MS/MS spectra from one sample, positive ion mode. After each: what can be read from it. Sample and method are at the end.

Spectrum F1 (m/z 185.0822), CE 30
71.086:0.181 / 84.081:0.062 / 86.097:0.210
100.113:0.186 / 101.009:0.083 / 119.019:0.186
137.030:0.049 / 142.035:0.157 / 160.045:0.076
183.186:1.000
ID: Low-mass fragments fit 71.086 C5H11+. The spectrum may be mixed. Elutes at 265 s.

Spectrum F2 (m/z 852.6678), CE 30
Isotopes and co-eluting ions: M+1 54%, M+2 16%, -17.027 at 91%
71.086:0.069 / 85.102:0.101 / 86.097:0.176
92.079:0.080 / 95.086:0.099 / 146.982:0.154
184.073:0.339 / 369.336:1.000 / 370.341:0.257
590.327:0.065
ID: Low-mass fragments fit 95.086 C7H11+, 86.097 C5H12N+, 85.102 C6H13+. Elutes at 566 s.

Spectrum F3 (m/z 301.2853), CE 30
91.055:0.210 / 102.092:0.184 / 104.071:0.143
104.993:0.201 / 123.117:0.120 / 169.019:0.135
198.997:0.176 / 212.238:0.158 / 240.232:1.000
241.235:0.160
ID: Ion formula C17H37N2O2+; adduct and structure open. A better scan would help confirm this. The spectrum may be mixed. Elutes at 274 s.

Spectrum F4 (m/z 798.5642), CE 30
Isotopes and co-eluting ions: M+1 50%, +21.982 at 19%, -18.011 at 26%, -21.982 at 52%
70.906:0.039 / 86.097:0.074 (C5H12N+) / 92.075:0.050
92.080:0.063 / 178.003:0.030 / 184.073:1.000 (C5H15NO4P+)
185.077:0.049 / 796.503:0.037
ID: Likely the lipid PC 36:4;O (C44H80NO9P, [M+H]+). Estimated probability 0.82. Elutes at 519 s.

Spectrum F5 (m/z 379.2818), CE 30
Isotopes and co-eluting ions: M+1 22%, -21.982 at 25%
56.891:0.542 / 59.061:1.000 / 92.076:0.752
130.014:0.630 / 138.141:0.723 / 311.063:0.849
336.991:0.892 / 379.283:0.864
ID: Tentative composition C21H40NaO4+. Another ion of the same compound would help confirm this. Much of the strong signal is not assigned to this ion. Elutes at 452 s.

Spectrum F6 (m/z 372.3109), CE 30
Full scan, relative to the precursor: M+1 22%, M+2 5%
59.061:0.131 / 60.082:0.128 (C3H10N+) / 67.947:0.083
85.029:1.000 (C4H5O2+) / 92.075:0.170 / 101.060:0.083 (C5H9O2+)
129.055:0.181 (C6H9O3+) / 268.262:0.103 / 269.267:0.115
372.311:0.331 (C21H42NO4+ precursor)
ID: Tentative composition C21H42NO4+. Class: Fatty Acyls. Estimated probability 0.74. Elutes at 286 s.

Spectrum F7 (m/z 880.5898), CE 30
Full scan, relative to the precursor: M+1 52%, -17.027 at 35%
81.071:0.353 (C6H9+) / 83.086:0.239 (C6H11+) / 92.076:0.236
95.086:0.421 (C7H11+) / 97.102:0.209 (C7H13+) / 109.101:0.201 (C8H13+)
184.074:0.200 (C5H15NO4P+) / 341.304:0.316 / 603.533:1.000
604.542:0.454
ID: Ion formula C45H87NO13P+; adduct and structure open. Class: Glycerophospholipids. Estimated probability 0.98. Elutes at 548 s.

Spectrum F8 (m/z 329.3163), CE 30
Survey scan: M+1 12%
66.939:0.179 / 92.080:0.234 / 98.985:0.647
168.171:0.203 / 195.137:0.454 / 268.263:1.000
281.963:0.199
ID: Tentative composition C19H41N2O2+. A better scan would help confirm this. Much of the strong signal is not assigned to this ion. Elutes at 301 s.

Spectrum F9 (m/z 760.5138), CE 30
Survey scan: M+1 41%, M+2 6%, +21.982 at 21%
67.055:0.040 (C5H7+) / 81.071:0.053 (C6H9+) / 83.086:0.051 (C6H11+)
86.097:0.070 (C5H12N+) / 95.086:0.070 (C7H11+) / 121.101:0.056 (C9H13+)
184.073:1.000 (C5H15NO4P+) / 185.076:0.057 / 575.506:0.160 (C37H67O4+ (loss of C3H8NO6P))
576.506:0.059
ID: Likely the lipid PS 34:2 (C40H74NO10P, [M+H]+). Estimated probability 0.90. Elutes at 526 s.

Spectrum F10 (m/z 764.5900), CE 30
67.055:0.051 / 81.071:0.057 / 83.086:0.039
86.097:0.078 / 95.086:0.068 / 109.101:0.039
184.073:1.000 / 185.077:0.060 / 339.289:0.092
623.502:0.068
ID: Low-mass fragments fit 95.086 C7H11+, 86.097 C5H12N+, 81.071 C6H9+. The spectrum may be mixed. Elutes at 570 s.

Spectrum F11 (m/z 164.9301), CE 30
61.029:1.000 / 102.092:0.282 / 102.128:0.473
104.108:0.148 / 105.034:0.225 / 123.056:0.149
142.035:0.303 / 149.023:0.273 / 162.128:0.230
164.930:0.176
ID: Unassigned. The spectrum may be mixed. Elutes at 450 s.

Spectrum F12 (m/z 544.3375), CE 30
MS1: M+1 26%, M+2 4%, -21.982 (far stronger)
59.061:0.545 / 71.086:0.245 (C5H11+) / 86.097:0.284 (C5H12N+)
89.060:0.948 / 104.108:1.000 (C5H14NO+) / 133.086:0.518
146.982:0.258 (C2H5NaO4P+) / 202.969:0.206 / 319.120:0.213
485.263:0.653
ID: Tentatively the lipid LPC 18:1 (C26H52NO7P, [M+Na]+). Estimated probability 0.56. Elutes at 382 s.

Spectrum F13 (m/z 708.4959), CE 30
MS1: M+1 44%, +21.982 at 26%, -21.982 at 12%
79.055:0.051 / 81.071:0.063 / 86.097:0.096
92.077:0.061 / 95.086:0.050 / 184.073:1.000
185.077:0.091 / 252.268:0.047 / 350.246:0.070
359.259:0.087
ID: Low-mass fragments fit 95.086 C7H11+, 86.097 C5H12N+, 81.071 C6H9+, 79.055 C6H7+. Elutes at 566 s.

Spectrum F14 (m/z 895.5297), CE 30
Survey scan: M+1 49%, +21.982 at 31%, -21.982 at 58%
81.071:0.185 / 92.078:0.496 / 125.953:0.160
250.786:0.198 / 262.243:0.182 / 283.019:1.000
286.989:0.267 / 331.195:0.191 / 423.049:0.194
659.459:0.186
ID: Tentative composition C46H81NaO13P+. Elutes at 531 s.

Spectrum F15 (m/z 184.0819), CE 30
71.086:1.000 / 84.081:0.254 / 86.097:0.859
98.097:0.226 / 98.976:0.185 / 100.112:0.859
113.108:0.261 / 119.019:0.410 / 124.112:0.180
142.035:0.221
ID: Low-mass fragments fit 113.108 C6H13N2+. The spectrum may be mixed. Elutes at 374 s.

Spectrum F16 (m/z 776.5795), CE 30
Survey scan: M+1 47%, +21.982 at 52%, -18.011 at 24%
86.097:0.063 (C5H12N+) / 125.000:0.022 / 184.073:1.000 (C5H15NO4P+)
185.076:0.061
ID: Likely the lipid PC 34:1;O (C42H82NO9P, [M+H]+). Estimated probability 0.73. Elutes at 520 s.

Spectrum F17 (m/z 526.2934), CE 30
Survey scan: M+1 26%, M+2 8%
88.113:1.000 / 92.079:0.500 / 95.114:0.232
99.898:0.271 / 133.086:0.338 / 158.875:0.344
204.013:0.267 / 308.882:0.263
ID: Low-mass fragments fit 133.086 C6H13O3+, 88.113 C5H14N+. Possible markers: 133.086 (polyethylene glycol unit). Elutes at 342 s.

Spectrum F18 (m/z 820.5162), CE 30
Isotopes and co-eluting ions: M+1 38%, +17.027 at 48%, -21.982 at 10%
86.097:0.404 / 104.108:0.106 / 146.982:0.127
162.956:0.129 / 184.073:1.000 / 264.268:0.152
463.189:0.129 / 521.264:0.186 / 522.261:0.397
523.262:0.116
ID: Low-mass fragments fit 104.108 C5H14NO+, 86.097 C5H12N+. Elutes at 569 s.

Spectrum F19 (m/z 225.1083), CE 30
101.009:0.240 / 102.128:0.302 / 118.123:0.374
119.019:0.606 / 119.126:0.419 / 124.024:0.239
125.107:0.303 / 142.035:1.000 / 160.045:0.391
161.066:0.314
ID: No confident match or formula. The spectrum may be mixed. Elutes at 354 s.

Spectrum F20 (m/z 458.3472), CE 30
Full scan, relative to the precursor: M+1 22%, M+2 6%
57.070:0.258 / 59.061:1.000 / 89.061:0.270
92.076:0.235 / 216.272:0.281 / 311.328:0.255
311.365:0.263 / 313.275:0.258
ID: Tentative composition C25H48NO6+. This spectrum alone may not be enough to confirm it. Much of the strong signal is not assigned to this ion. Elutes at 453 s.

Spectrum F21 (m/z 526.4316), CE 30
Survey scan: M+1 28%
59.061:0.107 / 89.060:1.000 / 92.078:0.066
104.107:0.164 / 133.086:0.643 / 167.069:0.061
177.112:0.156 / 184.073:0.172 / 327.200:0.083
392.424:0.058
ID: Tentative composition C27H60NO8+. This spectrum alone may not be enough to confirm it. Estimated probability 0.74. Elutes at 383 s.
Structure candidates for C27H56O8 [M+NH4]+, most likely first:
0.11 CCCCCCCCCCCCCOCCOCCOCCOCCOCCOCCOCCO
0.09 CC(C)CCCCCCCCCCOCCOCCOCCOCCOCCOCCOCCO
0.80 none of these

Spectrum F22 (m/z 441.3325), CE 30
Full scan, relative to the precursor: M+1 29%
51.943:0.098 / 59.061:1.000 (C2H7N2+) / 89.060:0.172
92.080:0.148 / 203.076:0.160
ID: Tentative composition C24H45N2O5+. Another ion of the same compound would help confirm this. Estimated probability 0.60. Elutes at 312 s.

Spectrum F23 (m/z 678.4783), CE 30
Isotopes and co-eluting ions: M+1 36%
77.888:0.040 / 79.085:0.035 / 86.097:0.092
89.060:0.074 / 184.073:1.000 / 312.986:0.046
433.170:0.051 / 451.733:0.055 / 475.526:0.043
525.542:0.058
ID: Low-mass fragments fit 89.060 C4H9O2+, 86.097 C5H12N+. Elutes at 554 s.

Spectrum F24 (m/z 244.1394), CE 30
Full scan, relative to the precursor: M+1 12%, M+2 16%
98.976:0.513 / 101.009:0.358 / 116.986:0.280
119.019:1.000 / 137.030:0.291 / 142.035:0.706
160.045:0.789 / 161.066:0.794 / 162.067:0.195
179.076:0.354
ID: Unassigned. Elutes at 332 s.

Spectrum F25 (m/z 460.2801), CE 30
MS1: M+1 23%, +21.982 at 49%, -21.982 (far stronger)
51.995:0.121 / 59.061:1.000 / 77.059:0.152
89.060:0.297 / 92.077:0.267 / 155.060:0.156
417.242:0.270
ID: Tentative composition C21H44NNaO6P+. Another ion of the same compound would help confirm this. Much of the strong signal is not assigned to this ion. Elutes at 405 s.

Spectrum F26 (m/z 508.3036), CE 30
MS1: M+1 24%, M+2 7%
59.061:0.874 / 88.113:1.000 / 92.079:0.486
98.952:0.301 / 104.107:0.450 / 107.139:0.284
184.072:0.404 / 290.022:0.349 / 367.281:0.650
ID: Tentative composition C24H47NO8P+. This spectrum alone may not be enough to confirm it. Elutes at 389 s.

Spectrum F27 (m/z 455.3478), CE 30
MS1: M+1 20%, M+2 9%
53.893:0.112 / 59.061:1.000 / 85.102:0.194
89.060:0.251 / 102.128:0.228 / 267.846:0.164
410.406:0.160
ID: Low-mass fragments fit 102.128 C6H16N+, 89.060 C4H9O2+, 85.102 C6H13+. Possible markers: 89.060 (polyethylene glycol unit). Elutes at 413 s.

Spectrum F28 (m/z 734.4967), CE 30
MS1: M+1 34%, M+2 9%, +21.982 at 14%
83.086:0.074 (C6H11+) / 95.087:0.071 (C7H11+) / 145.872:0.066
146.023:0.064 / 184.073:1.000 (C5H15NO4P+) / 188.955:0.082
189.931:0.077 / 272.211:0.067 / 337.149:0.072
549.486:0.171
ID: Ion C38H73NO10P+, likely [M+H]+ of C38H72NO10P; structure open. Class: Glycerophospholipids. Estimated probability 0.87. Elutes at 523 s.

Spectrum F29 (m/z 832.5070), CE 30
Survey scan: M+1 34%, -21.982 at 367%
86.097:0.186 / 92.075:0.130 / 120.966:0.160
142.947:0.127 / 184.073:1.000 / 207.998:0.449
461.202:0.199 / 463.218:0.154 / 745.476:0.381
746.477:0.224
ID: Low-mass fragments fit 86.097 C5H12N+. Elutes at 552 s.

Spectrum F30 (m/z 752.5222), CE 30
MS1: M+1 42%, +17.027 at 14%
57.071:0.178 (C4H9+) / 71.086:0.170 (C5H11+) / 83.086:0.143 (C6H11+)
85.102:0.099 (C6H13+) / 86.097:0.110 (C5H12N+) / 95.086:0.214 (C7H11+)
109.102:0.108 (C8H13+) / 184.073:1.000 (C5H15NO4P+) / 577.519:0.222 (C37H69O4+ (loss of C5H6NO4P))
578.523:0.220
ID: Ion C42H75NO8P+, likely [M+H]+ of C42H74NO8P; structure open. Class: Glycerophospholipids. Estimated probability 0.75. Elutes at 538 s.

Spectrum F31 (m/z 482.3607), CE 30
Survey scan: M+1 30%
59.061:0.070 / 60.082:0.052 (C3H10N+) / 86.097:0.082 (C5H12N+)
89.060:0.168 / 104.107:1.000 (C5H14NO+) / 105.111:0.046
125.000:0.064 (C2H6O4P+) / 133.086:0.076 / 184.073:0.190
482.359:0.107 (C24H53NO6P+ precursor)
ID: Tentatively the lipid LPC O-16:0 (C24H52NO6P, [M+H]+). Estimated probability 0.68. Elutes at 394 s.

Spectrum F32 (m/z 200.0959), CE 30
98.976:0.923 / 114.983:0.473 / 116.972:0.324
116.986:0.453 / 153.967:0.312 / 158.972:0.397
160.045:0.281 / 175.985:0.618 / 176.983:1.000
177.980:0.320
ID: Not annotated. The spectrum may be mixed. Elutes at 265 s.

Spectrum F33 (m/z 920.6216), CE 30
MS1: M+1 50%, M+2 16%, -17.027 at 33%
71.086:0.301 (C5H11+) / 81.071:0.286 (C6H9+) / 92.080:0.209
93.070:0.265 (C7H9+) / 95.086:0.236 (C7H11+) / 109.102:0.224 (C8H13+)
286.990:0.362 / 643.565:1.000 / 644.570:0.625
645.574:0.249
ID: Ion formula C48H91NO13P+; adduct and structure open. Class: Glycerophospholipids. A better scan would help confirm this. Estimated probability 0.95. Elutes at 561 s.

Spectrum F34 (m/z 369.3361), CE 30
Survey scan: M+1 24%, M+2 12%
57.071:0.527 (C4H9+) / 71.086:0.744 (C5H11+) / 92.078:0.672
101.060:0.568 (C5H9O2+) / 102.128:0.312 / 111.044:0.593 (C6H7O2+)
129.055:1.000 (C6H9O3+) / 147.065:0.497 / 313.677:0.277
369.337:0.552 (C23H45O3+ precursor)
ID: Tentative composition C23H45O3+. Estimated probability 0.70. Elutes at 535 s.

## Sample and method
Organism: Homo sapiens
Instrument: Thermo Q Exactive Orbitrap
Material: cultured cells
Genotype: IFITM3 overexpression
Strain: THP1
Sample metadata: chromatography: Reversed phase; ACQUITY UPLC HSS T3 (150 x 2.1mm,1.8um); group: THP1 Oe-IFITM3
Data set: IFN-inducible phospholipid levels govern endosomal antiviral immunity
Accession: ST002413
